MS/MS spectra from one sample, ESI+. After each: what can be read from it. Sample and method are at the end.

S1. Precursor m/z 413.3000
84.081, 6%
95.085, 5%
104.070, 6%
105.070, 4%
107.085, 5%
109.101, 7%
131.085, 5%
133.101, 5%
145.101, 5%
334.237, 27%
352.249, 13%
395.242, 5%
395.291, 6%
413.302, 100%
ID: Tentative composition C22H41N2O5+. A better scan would help confirm this. RT = 236 s.
Peak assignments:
  84.081: C5H10N+
  95.085: C7H11+
  104.070: C4H10NO2+
  105.070: C8H9+
  107.085: C8H11+
  109.101: C8H13+
  131.085: C10H11+
  133.101: C10H13+
  145.101: C11H13+
  334.237: C20H32NO3+ (loss of C2H9NO2)
  352.249: C20H34NO4+ (loss of C2H7NO)
  395.291: C22H39N2O4+ (loss of H2O)
  413.302: C22H41N2O5+ (precursor)

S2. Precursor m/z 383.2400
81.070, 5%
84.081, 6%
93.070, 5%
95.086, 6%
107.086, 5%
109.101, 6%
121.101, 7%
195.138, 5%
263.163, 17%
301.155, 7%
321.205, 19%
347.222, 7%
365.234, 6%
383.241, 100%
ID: By mass alone: 121.101 C9H13+, 109.101 C8H13+, 107.086 C8H11+, 95.086 C7H11+, 93.070 C7H9+, 84.081 C5H10N+, 81.070 C6H9+. RT = 240 s

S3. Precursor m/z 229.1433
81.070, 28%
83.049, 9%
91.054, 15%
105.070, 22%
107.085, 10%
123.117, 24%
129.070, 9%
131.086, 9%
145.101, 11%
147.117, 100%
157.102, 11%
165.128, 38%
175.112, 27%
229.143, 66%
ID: Likely the lipid FA 12:2;O2 (C12H20O4, [M+H]+). RT = 243 s.
Peak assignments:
  81.070: C6H9+ (loss of C6H12O4)
  83.049: C5H7O+ (loss of C7H14O3)
  91.054: C7H7+ (loss of C5H14O4)
  105.070: C8H9+ (loss of C4H12O4)
  107.085: C8H11+ (loss of C4H10O4)
  123.117: C9H15+ (loss of C3H6O4)
  129.070: C10H9+ (loss of C2H12O4)
  131.086: C10H11+ (loss of C2H10O4)
  145.101: C11H13+ (loss of CH8O4)
  147.117: C11H15+ (loss of CH6O4)
  157.102: C12H13+ (loss of H8O4)
  165.128: C11H17O+ (loss of CH2O2 + H2O)
  175.112: C12H15O+ (loss of 3 H2O)
  229.143: C12H21O4+ (precursor)

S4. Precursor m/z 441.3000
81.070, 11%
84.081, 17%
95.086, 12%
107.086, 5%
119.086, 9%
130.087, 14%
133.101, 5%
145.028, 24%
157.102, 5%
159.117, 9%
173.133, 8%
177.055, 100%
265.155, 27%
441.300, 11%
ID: By mass alone: 173.133 C13H17+, 159.117 C12H15+, 130.087 C6H12NO2+, 119.086 C9H11+, 95.086 C7H11+, 84.081 C5H10N+, 81.070 C6H9+. RT = 241 s

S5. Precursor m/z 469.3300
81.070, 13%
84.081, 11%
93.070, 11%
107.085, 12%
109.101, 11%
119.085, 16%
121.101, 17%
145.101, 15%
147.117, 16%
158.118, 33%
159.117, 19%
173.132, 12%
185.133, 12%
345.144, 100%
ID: By mass alone: 173.132 C13H17+, 159.117 C12H15+, 158.118 C8H16NO2+, 147.117 C11H15+, 145.101 C11H13+, 121.101 C9H13+, 119.085 C9H11+, 109.101 C8H13+, 107.085 C8H11+, 93.070 C7H9+, 84.081 C5H10N+, 81.070 C6H9+. RT = 242 s

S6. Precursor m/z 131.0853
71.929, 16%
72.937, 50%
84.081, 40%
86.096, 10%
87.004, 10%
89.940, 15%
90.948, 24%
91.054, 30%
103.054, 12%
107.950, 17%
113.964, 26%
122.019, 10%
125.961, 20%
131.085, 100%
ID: Losses from the precursor: C2H4 to 103.054. By mass alone: 103.054 C8H7+, 91.054 C7H7+. RT = 232 s

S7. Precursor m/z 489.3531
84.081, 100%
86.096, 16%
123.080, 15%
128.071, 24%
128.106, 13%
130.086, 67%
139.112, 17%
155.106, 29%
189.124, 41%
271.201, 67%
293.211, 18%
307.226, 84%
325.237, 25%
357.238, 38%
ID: By mass alone: 139.112 C9H15O+, 130.086 C6H12NO2+, 128.071 C6H10NO2+, 123.080 C8H11O+, 86.096 C5H12N+, 84.081 C5H10N+. Tentative formulas, best first: C25H49N2O7+ (score 0.22, explains 81%). RT = 244 s

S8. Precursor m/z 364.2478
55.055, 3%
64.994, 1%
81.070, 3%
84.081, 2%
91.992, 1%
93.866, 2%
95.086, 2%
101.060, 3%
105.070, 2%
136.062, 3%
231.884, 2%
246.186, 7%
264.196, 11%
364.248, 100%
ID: C21H34NO4+; most likely C21H33NO4 as [M+H]+. No structure assigned. RT = 231 s.
Peak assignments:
  55.055: C4H7+
  81.070: C6H9+
  84.081: C5H10N+
  95.086: C7H11+
  101.060: C5H9O2+
  105.070: C8H9+
  246.186: C16H24NO+ (loss of C5H10O3)
  264.196: C16H26NO2+ (loss of C5H8O2)
  364.248: C21H34NO4+ (precursor)

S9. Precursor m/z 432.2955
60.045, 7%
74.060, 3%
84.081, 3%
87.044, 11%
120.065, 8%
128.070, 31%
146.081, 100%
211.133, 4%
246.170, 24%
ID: Tentative composition C22H42NO7+. A better scan would help confirm this. RT = 236 s.
Peak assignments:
  60.045: C2H6NO+
  87.044: C4H7O2+
  120.065: C4H10NO3+
  128.070: C6H10NO2+
  146.081: C6H12NO3+
  211.133: C12H19O3+
  246.170: C12H24NO4+ (loss of C10H18O3)

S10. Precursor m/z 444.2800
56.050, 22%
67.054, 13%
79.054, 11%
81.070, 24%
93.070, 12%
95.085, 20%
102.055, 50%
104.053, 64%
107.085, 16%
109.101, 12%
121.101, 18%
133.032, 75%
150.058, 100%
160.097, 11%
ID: By mass alone: 160.097 C7H14NO3+, 121.101 C9H13+, 109.101 C8H13+, 107.085 C8H11+, 102.055 C4H8NO2+, 95.085 C7H11+, 93.070 C7H9+, 81.070 C6H9+, 79.054 C6H7+, 67.054 C5H7+, 56.050 C3H6N+. RT = 231 s

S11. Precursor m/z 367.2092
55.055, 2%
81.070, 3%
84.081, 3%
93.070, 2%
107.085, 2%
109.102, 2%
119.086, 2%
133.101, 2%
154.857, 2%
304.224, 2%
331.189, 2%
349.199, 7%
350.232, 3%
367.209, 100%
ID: Losses from the precursor: H2O to 349.199, 2 H2O to 331.189. By mass alone: 133.101 C10H13+, 119.086 C9H11+, 109.102 C8H13+, 107.085 C8H11+, 93.070 C7H9+, 84.081 C5H10N+, 81.070 C6H9+, 55.055 C4H7+. RT = 240 s

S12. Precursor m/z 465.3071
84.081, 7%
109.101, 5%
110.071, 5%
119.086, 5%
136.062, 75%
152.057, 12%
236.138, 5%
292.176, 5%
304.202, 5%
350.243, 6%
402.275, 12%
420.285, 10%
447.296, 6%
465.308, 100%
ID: Losses from the precursor: CH3NO to 420.285. By mass alone: 136.062 C5H6N5+, 119.086 C9H11+, 110.071 C5H8N3+, 109.101 C8H13+, 84.081 C5H10N+. RT = 239 s

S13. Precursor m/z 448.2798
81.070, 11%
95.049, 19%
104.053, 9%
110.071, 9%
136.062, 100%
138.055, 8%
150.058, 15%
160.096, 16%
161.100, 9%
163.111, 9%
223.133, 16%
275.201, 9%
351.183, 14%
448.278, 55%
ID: By mass alone: 163.111 C11H15O+, 160.096 C7H14NO3+, 138.055 C7H8NO2+, 136.062 C5H6N5+, 110.071 C5H8N3+, 95.049 C6H7O+, 81.070 C6H9+. RT = 243 s

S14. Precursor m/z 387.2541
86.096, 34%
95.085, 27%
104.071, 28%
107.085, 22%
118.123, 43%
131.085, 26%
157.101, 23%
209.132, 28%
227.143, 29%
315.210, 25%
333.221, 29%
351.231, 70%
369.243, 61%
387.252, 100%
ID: Losses from the precursor: H2O to 369.243. By mass alone: 157.101 C12H13+, 131.085 C10H11+, 118.123 C6H16NO+, 107.085 C8H11+, 104.071 C4H10NO2+, 95.085 C7H11+, 86.096 C5H12N+. RT = 230 s

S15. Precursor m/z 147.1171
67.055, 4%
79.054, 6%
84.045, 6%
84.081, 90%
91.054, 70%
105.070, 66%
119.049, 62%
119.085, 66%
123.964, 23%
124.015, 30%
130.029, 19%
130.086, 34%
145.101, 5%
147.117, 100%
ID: Losses from the precursor: C2H4 to 119.085, C3H6 to 105.070, C4H8 to 91.054. By mass alone: 145.101 C11H13+, 119.085 C9H11+, 105.070 C8H9+, 91.054 C7H7+, 79.054 C6H7+. RT = 239 s

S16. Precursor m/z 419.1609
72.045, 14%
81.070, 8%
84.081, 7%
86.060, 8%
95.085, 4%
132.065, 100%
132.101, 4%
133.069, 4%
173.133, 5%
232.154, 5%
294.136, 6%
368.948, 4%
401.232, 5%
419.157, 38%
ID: C19H28N2NaO5S+; most likely C19H28N2O5S as [M+Na]+. No structure assigned. A better scan would help confirm this. RT = 234 s.
Chance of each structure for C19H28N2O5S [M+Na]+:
  17% CC(C)(CO)C(O)C(=O)NCCC(=O)NCCSC(=O)Cc1ccccc1 (in silico)
  83% something else
Peak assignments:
  72.045: C3H6NO+
  81.070: C6H9+
  84.081: C5H10N+
  86.060: C4H8NO+
  95.085: C7H11+
  132.065: C5H10NO3+
  132.101: C6H14NO2+
  173.133: C13H17+
  232.154: C11H22NO4+ (loss of C8H6NNaOS)
  294.136: C12H24NO5S+ (loss of C7H4NNa)
  419.157: C19H28N2NaO5S+ (precursor)

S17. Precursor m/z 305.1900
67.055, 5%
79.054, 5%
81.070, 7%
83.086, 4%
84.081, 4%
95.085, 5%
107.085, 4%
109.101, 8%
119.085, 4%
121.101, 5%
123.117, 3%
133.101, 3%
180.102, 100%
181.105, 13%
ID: By mass alone: 109.101 C8H13+, 95.085 C7H11+, 81.070 C6H9+. RT = 237 s

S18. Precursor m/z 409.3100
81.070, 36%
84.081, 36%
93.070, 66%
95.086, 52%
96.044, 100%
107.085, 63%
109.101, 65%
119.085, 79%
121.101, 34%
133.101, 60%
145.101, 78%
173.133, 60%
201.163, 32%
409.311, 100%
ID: By mass alone: 173.133 C13H17+, 145.101 C11H13+, 133.101 C10H13+, 121.101 C9H13+, 119.085 C9H11+, 109.101 C8H13+, 107.085 C8H11+, 96.044 C5H6NO+, 95.086 C7H11+, 93.070 C7H9+, 84.081 C5H10N+, 81.070 C6H9+. RT = 243 s

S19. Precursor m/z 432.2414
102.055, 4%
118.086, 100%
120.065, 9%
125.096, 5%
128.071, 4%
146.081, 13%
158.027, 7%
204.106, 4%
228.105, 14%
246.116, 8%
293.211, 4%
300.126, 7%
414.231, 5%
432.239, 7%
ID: Tentative formulas, best first: C21H38NO6S+ (score 0.88, explains 100%). Top candidate: [M+H]+ of C21H37NO6S. Assuming C21H38NO6S+: fragments: 414.231 C21H36NO5S+, 300.126 C14H22NO4S+, 246.116 C11H20NO3S+, 228.105 C11H18NO2S+, 158.027 C6H8NO2S+, 146.081 C6H12NO3+, 125.096 C8H13O+, 120.065 C4H10NO3+, 118.086 C5H12NO2+. RT = 240 s

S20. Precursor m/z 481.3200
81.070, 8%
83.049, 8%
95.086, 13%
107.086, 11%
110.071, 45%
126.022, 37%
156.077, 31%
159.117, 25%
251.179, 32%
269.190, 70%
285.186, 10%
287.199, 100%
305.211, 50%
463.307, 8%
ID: By mass alone: 159.117 C12H15+, 110.071 C5H8N3+, 107.086 C8H11+, 95.086 C7H11+, 83.049 C5H7O+, 81.070 C6H9+. Tentative formulas, best first: C25H45N4O3S+ (score 0.37, explains 91%). RT = 231 s

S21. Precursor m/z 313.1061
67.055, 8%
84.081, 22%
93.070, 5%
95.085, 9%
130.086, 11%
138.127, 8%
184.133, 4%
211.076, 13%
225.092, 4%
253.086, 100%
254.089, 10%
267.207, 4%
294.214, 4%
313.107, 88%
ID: Losses from the precursor: C2H4O2 to 253.086. By mass alone: 138.127 C9H16N+, 130.086 C6H12NO2+, 95.085 C7H11+, 84.081 C5H10N+, 67.055 C5H7+. RT = 234 s

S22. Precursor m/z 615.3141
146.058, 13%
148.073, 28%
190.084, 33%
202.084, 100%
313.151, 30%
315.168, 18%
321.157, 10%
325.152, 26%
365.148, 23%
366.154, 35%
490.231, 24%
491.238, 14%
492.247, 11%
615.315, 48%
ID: Tentatively Urobilinogen, CCC1=C(C)C(Cc2[nH]c(Cc3[nH]c(CC4NC(=O)C(C)=C4CC)c(C)c3CCC(=O)O)c(CCC(=O)O)c2C)NC1=O (C33H44N4O6, [M+Na]+). Likely class: Tetrapyrroles and derivatives. RT = 232 s.
Chance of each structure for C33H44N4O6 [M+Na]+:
  64% Urobilinogen, CCC1=C(C)C(Cc2[nH]c(Cc3[nH]c(CC4NC(=O)C(C)=C4CC)c(C)c3CCC(=O)O)c(CCC(=O)O)c2C)NC1=O
  4% CCC1=C(C)C(Cc2[nH]c(Cc3[nH]c(CC4NC(=O)C(CC)=C4C)c(C)c3CCC(=O)O)c(CCC(=O)O)c2C)NC1=O
  32% something else
Peak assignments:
  146.058: C7H9NNaO+
  148.073: C7H11NNaO+
  190.084: C9H13NNaO2+
  202.084: C10H13NNaO2+
  315.168: C16H24N2NaO3+
  325.152: C17H22N2NaO3+
  365.148: C19H22N2NaO4+
  490.231: C26H33N3NaO5+ (loss of C7H11NO)
  615.315: C33H44N4NaO6+ (precursor)

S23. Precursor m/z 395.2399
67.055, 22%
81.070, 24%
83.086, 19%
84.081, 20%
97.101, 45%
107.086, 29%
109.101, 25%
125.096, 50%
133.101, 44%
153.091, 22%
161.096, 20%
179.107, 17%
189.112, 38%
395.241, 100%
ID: By mass alone: 153.091 C9H13O2+, 133.101 C10H13+, 125.096 C8H13O+, 109.101 C8H13+, 107.086 C8H11+, 97.101 C7H13+, 84.081 C5H10N+, 83.086 C6H11+, 81.070 C6H9+, 67.055 C5H7+. RT = 245 s

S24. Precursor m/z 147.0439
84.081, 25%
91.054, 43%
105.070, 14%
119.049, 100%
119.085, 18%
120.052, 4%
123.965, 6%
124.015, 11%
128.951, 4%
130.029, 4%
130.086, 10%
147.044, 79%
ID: Losses from the precursor: CO to 119.049. By mass alone: 91.054 C7H7+, 84.081 C5H10N+. RT = 233 s

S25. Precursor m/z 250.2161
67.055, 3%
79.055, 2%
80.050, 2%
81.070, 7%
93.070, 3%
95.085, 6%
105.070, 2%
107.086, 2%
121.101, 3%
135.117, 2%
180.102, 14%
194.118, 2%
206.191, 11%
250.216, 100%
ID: Tentative composition C16H28NO+. RT = 234 s.
Chance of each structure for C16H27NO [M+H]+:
  6% CC1CCC2C1C1C(CCC2(C)NC=O)C1(C)C
  5% CC(C)C1CC2(C)C3CCC(C)(CC13)C2NC=O
  5% 1-formamido-abeo-pupukeanane, CC(C)C1CC2(C)C3CCC(C)(NC=O)C2CC13
  84% something else
Peak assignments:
  67.055: C5H7+ (loss of C11H21NO)
  79.055: C6H7+ (loss of C10H21NO)
  80.050: C5H6N+ (loss of C11H22O)
  81.070: C6H9+ (loss of C10H19NO)
  93.070: C7H9+ (loss of C9H19NO)
  95.085: C7H11+ (loss of C9H17NO)
  105.070: C8H9+ (loss of C8H19NO)
  107.086: C8H11+ (loss of C8H17NO)
  121.101: C9H13+ (loss of C7H15NO)
  135.117: C10H15+ (loss of C6H13NO)
  206.191: C14H24N+ (loss of C2H4O)
  250.216: C16H28NO+ (precursor)

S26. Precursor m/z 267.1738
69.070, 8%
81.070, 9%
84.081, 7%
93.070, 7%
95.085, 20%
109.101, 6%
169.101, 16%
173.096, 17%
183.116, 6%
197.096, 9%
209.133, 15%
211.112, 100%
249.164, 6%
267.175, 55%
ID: Tentatively Methyltrienolone, CC1(O)CCC2C3CCC4=CC(=O)CCC4=C3C=CC21C (C19H24O2, [M+H-H2O]+). RT = 231 s.
Chance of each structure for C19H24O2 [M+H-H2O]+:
  66% Methyltrienolone, CC1(O)CCC2C3CCC4=CC(=O)CCC4=C3C=CC21C
  34% something else
Peak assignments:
  69.070: C5H9+ (loss of C14H14O)
  81.070: C6H9+ (loss of C13H14O)
  93.070: C7H9+ (loss of C12H14O)
  95.085: C7H11+ (loss of C12H12O)
  109.101: C8H13+ (loss of C11H10O)
  169.101: C13H13+ (loss of C6H10O)
  173.096: C12H13O+ (loss of C7H10)
  183.116: C14H15+ (loss of C5H8O)
  197.096: C14H13O+ (loss of C5H10)
  209.133: C16H17+ (loss of C3H6O)
  211.112: C15H15O+ (loss of C4H8)
  249.164: C19H21+ (loss of H2O)
  267.175: C19H23O+ (precursor)

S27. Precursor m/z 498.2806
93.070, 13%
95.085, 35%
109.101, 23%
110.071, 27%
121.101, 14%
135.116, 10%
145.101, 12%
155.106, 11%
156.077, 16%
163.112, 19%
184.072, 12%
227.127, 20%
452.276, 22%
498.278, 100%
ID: Losses from the precursor: CH2O2 to 452.276. Tentative formulas, best first: C24H40N3O8+ (score 0.67, explains 100%). Top candidate: [M+H]+ of C24H39N3O8. Assuming C24H40N3O8+: peaks explained: 452.276 C23H38N3O6+, 227.127 C12H19O4+, 184.072 C7H10N3O3+, 163.112 C11H15O+, 156.077 C6H10N3O2+, 155.106 C9H15O2+, 145.101 C11H13+, 135.116 C10H15+, 121.101 C9H13+, 110.071 C5H8N3+, 109.101 C8H13+, 95.085 C7H11+, 93.070 C7H9+. RT = 232 s

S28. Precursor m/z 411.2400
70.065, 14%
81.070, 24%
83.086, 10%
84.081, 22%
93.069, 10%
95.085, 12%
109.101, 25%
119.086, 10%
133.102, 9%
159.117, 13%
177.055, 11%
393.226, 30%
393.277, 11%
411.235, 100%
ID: By mass alone: 159.117 C12H15+, 119.086 C9H11+, 109.101 C8H13+, 95.085 C7H11+, 93.069 C7H9+, 84.081 C5H10N+, 83.086 C6H11+, 81.070 C6H9+, 70.065 C4H8N+. RT = 241 s

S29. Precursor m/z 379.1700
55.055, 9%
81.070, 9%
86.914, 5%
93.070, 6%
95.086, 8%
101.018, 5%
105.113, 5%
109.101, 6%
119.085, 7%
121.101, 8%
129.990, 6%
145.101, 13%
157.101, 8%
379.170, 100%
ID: Tentative composition C19H27N2O4S+. A better scan would help confirm this. RT = 238 s.
Peak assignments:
  55.055: C4H7+
  81.070: C6H9+
  93.070: C7H9+
  95.086: C7H11+
  101.018: C3H5N2S+
  109.101: C8H13+
  119.085: C9H11+
  121.101: C9H13+
  145.101: C11H13+
  157.101: C12H13+
  379.170: C19H27N2O4S+ (precursor)

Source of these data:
Source: Mus musculus
Instrument: Q Exactive
Preparation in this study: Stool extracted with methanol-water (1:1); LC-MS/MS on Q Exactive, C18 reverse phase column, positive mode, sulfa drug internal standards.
Extract: methanol-water (1:1)
Treatment: MV
Method: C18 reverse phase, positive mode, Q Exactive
Latitude and longitude as deposited: 42.06 N, 87.67 W
Sleep: sleep deprivation
Material: stool
Time: post stress
Strain: C57BL/6N
Data set: ONR Primary - Stool
MassIVE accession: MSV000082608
